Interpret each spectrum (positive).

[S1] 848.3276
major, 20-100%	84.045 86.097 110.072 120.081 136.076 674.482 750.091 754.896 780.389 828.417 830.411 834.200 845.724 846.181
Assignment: No confident match or formula. The spectrum may be mixed. Eluted at 6.3 min. CE 15.

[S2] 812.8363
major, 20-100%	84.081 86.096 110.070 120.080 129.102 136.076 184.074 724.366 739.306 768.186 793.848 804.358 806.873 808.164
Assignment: Unknown. The spectrum may be mixed. Eluted at 6.3 min. CE 15.

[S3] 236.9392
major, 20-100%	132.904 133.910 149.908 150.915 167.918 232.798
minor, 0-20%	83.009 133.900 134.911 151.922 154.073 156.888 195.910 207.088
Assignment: Reads as inorganic or metal-containing ion. Estimated probability 0.80. The spectrum may be mixed. Eluted at 6.0 min. CE 15.

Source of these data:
Instrument: Waters SYNAPT G2-S
